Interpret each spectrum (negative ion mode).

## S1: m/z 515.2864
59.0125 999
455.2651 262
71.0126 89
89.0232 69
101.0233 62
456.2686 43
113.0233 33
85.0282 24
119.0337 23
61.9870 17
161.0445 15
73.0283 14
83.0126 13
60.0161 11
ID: Best ion formula, uncertain: C26H43O10-. This spectrum alone may not be enough to confirm it. Collision energy 27.5.

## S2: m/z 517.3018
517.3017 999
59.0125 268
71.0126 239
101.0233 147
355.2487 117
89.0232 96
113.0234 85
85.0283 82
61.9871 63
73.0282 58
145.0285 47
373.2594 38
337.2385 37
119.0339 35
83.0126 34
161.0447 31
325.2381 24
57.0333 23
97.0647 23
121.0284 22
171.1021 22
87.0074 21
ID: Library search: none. Ranked ion formulas (unconfirmed): C27H41N4O6-, score 0.10. Mass differences fit C6H10O5 to 355.2487, C6H12O6 to 337.2385. Collision energy 27.5.

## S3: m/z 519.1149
315.0509 999 C16H11O7-
299.0197 735
314.0433 579 C16H10O7-•
271.0249 458
519.1075 430
243.0297 320 C13H7O5-
300.0268 265 C15H8O7-•
145.0287 208 C9H5O2-
255.0300 166
316.0545 91
285.0401 87 C15H9O6-
59.0125 84
199.0394 79 C12H7O3-
71.0125 78
227.0349 77 C13H7O4-
61.9870 75
211.0607 71 C10H11O5-
181.0498 67 C9H9O4-
151.0029 66
272.0302 54
151.0393 52 C8H7O3-
101.0231 49
ID: Tentatively isorhamnetin 3-(6''-acetylgalactoside), COc1cc(-c2oc3cc(O)cc(O)c3c(=O)c2OC2OC(COC(C)=O)C(O)C(O)C2O)ccc1O or a related isomer (C24H24O13, [M-H]-). Likely class: Flavonoids. Confidence 0.52. Collision energy 27.5.
Candidates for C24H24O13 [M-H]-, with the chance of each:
- isorhamnetin 3-(6''-acetylgalactoside), COc1cc(-c2oc3cc(O)cc(O)c3c(=O)c2OC2OC(COC(C)=O)C(O)C(O)C2O)ccc1O 19%
- something else 81%

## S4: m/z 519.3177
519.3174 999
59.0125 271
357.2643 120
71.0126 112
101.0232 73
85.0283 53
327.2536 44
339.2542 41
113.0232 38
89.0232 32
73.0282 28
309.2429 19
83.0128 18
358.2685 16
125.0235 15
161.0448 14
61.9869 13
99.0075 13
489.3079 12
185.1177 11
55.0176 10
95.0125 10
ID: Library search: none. Ranked ion formulas (unconfirmed): C27H43N4O6-, score 0.19. Mass differences fit C6H10O5 to 357.2643, C6H12O6 to 339.2542. Collision energy 27.5.

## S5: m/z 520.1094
520.1098 999 C23H22NO13- precursor
329.1392 539
340.0460 434 C17H10NO7-
177.0186 410 C9H5O4-
410.0729 380 C17H16NO11-
384.0938 371 C16H18NO10-
502.0994 334 C23H20NO12- (loss of H2O)
204.0299 327 C10H6NO4-
271.0251 287
299.0191 272
148.0155 244
317.0292 229
479.0843 201 C21H19O13- (loss of C2H3N)
151.0024 192
59.0126 188
339.0379 187 C17H9NO7-•
109.0283 174
160.0520 173
162.0191 158
322.0354 146
230.0089 142
313.0338 142
ID: Ion C23H22NO13-, likely [M-H]- of C23H23NO13; structure open. Confidence 0.79. Collision energy 27.5.

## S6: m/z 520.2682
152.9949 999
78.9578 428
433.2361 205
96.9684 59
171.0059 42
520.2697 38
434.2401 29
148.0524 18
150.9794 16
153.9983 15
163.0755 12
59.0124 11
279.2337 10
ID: Best ion formula, uncertain: C24H43NO9P-. This spectrum alone may not be enough to confirm it. Collision energy 27.5.

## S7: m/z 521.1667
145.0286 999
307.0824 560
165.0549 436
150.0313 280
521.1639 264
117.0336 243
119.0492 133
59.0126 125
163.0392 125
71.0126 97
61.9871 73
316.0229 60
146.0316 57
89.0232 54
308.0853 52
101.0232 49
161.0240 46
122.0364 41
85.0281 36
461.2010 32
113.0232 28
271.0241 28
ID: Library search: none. Ranked ion formulas (unconfirmed): C18H29N6O10S-, score 0.09. Low-mass fragments fit 150.0313 C6H4N3O2-. Collision energy 27.5.

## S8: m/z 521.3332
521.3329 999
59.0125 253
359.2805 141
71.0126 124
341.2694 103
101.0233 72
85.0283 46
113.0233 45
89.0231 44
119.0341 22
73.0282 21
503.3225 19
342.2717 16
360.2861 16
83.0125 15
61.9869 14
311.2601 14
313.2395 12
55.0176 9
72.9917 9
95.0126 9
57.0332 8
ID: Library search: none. Ranked ion formulas (unconfirmed): C27H45N4O6-, score 0.23. Mass differences fit C6H10O5 to 359.2805, C6H12O6 to 341.2694. Collision energy 27.5.

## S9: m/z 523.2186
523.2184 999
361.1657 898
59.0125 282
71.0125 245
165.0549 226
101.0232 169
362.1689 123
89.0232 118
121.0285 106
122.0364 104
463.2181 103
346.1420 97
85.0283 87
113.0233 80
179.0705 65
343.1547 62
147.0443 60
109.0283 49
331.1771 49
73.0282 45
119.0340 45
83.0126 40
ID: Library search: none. No formula scored well. Mass differences fit C6H10O5 to 361.1657. Low-mass fragments fit 122.0364 C5H4N3O-. Collision energy 27.5.

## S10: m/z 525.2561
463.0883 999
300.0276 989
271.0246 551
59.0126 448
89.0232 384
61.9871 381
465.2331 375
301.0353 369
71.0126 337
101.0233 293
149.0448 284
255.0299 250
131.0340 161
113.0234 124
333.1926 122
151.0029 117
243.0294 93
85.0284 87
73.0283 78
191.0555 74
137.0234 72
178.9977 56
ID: Best ion formula, uncertain: C23H41O13-. Collision energy 27.5.

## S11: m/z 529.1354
191.0343 999 C10H7O4-
176.0107 739
160.0157 100
148.0157 90
175.0392 79
337.0929 69 C16H17O8-
192.0377 58
104.0256 57
61.9870 48
177.0139 36
59.0125 29
71.0125 28
132.0207 26
134.0365 26
193.0500 17
101.0231 15
89.0232 14
85.0282 10
ID: Tentatively COc1cc(C=CC(=O)OCC2OC(Oc3cc4oc(=O)ccc4cc3OC)C(O)C(O)C2O)ccc1O or a related isomer (C26H26O12, [M-H]-). Confidence 0.50. Collision energy 27.5.
Candidates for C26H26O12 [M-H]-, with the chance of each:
- COc1cc(C=CC(=O)OCC2OC(Oc3cc4oc(=O)ccc4cc3OC)C(O)C(O)C2O)ccc1O 34%
- something else 66%

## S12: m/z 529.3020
293.2123 999 C18H29O3-
253.0928 293 C9H17O8-
294.2158 98
195.1386 91 C12H19O2-
59.0125 77
101.0232 72
71.0126 70
89.0233 52
223.1337 52 C13H19O3-
96.9590 43
275.2017 43 C18H27O2-
161.0447 33
113.0235 24
61.9871 20
164.0473 19
179.0706 19
85.0281 15
119.0339 15
87.0077 12
179.0547 11
205.1225 11
254.0971 11
ID: A weak lead: MGMG 18:3;O, C27H46O10, [M-H]-. Confidence 0.59. Collision energy 27.5.

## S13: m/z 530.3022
255.2327 999 C16H31O2-
480.3094 598
78.9578 173
481.3131 98
256.2361 94
224.0688 87
152.9950 29
168.0416 25
61.9871 23
69.9629 18
242.0797 17
530.3060 15 C24H50ClNO7P- precursor
59.0124 10
ID: Likely the lipid LPC 16:0 (C24H50NO7P, [M+Cl]-). Confidence 0.85. Collision energy 27.5.

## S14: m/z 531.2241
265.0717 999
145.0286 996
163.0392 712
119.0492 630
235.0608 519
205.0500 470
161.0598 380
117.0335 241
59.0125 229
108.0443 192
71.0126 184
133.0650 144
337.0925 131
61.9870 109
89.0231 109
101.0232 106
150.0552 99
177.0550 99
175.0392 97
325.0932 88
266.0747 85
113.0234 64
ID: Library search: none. Ranked ion formulas (unconfirmed): C29H31N4O6-, score 0.11. Collision energy 27.5.

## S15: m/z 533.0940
285.0402 999 C15H9O6-
284.0327 800 C15H8O6-•
255.0298 642
489.1040 485 C23H21O12- (loss of CO2)
227.0346 294 C13H7O4-
59.0126 194
229.0500 119 C13H9O4-
71.0126 116
286.0448 103
89.0231 101
256.0345 82
490.1069 75
101.0232 65
61.9871 64
257.0453 58 C14H9O5-
73.0283 52
119.0338 47
85.0282 46
113.0232 43
163.0028 42
107.0127 29
179.0555 29
ID: Tentatively UNII-Y21Y84KXUM, O=C(O)CC(=O)OCC1OC(Oc2c(-c3ccc(O)cc3)oc3cc(O)cc(O)c3c2=O)C(O)C(O)C1O or a related isomer (C24H22O14, [M-H]-). Likely class: Flavonoids. Confidence 0.52. Collision energy 27.5.
Candidates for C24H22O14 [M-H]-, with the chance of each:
- UNII-Y21Y84KXUM, O=C(O)CC(=O)OCC1OC(Oc2c(-c3ccc(O)cc3)oc3cc(O)cc(O)c3c2=O)C(O)C(O)C1O 35%
- O=C(O)CC(=O)OC1C(CO)OC(Oc2c(-c3ccc(O)cc3)oc3cc(O)cc(O)c3c2=O)C(O)C1O 8%
- O=C(O)CC(=O)OC1C(O)C(CO)OC(Oc2c(-c3ccc(O)cc3)oc3cc(O)cc(O)c3c2=O)C1O 7%
- something else 50%

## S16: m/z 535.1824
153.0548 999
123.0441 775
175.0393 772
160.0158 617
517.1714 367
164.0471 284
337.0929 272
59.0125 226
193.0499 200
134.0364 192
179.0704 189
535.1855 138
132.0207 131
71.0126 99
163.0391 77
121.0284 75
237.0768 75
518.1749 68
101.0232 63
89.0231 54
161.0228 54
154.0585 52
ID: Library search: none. Ranked ion formulas (unconfirmed): C27H27N4O8-, score 0.17. Mass differences fit H2O to 517.1714. Collision energy 27.5.

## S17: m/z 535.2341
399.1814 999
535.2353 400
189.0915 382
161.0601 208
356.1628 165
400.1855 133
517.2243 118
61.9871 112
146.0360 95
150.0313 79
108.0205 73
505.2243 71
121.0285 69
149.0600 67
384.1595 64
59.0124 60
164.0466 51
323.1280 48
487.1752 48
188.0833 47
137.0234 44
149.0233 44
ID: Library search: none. Ranked ion formulas (unconfirmed): C25H28FN10O3-, score 0.79; C24H35N6O6S-, score 0.20. Under C25H28FN10O3-: peaks explained: 517.2243 C25H26FN10O2-, 505.2243 C24H26FN10O2-, 487.1752 C23H20FN10O2-, 384.1595 C18H19FN7O2-, 356.1628 C20H18N7-, 323.1280 C13H16FN6O3-, 164.0466 C7H6N3O2-, 146.0360 C7H4N3O-, 108.0205 C4H2N3O-. Mass differences fit H2O to 517.2243. Collision energy 27.5.

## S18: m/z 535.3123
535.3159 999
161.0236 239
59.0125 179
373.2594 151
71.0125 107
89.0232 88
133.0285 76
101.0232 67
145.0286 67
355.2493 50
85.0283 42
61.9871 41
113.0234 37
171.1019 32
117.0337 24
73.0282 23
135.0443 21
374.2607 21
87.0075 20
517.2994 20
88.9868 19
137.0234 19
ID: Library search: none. Ranked ion formulas (unconfirmed): C27H43N4O7-, score 0.14. Mass differences fit C6H10O5 to 373.2594, C6H12O6 to 355.2493. Collision energy 27.5.

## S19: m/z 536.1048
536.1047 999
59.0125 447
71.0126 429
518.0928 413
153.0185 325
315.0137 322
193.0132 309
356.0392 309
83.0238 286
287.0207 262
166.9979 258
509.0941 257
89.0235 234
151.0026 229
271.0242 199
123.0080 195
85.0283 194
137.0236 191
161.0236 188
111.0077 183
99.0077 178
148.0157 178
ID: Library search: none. No formula scored well. Mass differences fit HCN to 509.0941. Collision energy 27.5.

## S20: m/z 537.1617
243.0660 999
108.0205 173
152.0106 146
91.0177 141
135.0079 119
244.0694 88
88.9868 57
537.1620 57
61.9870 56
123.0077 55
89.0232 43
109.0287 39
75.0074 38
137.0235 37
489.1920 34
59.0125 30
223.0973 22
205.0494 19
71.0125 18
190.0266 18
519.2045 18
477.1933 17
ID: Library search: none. Ranked ion formulas (unconfirmed): C18H29N6O11S-, score 0.17. Low-mass fragments fit 108.0205 C4H2N3O-. Collision energy 27.5.

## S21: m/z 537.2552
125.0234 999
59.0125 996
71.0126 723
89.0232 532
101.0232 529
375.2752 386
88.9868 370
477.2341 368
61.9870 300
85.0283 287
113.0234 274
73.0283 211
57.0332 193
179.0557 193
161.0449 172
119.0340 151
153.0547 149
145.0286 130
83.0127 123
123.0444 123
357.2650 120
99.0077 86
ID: Best ion formula, uncertain: C24H41O13-. This spectrum alone may not be enough to confirm it. Collision energy 27.5.

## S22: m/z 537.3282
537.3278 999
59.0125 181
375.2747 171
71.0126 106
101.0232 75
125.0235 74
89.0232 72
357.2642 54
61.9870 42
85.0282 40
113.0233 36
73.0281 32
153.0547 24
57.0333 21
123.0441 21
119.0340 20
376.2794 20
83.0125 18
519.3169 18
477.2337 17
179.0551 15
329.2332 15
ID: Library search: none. Ranked ion formulas (unconfirmed): C27H45N4O7-, score 0.27. Mass differences fit C6H12O6 to 357.2642. Collision energy 27.5.

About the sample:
Study organism: Cinnamomum camphora
Instrument: Q Exactive
Title: Reference metabolome of Cinnamomum camphora, several tissues, redundant spectra removed
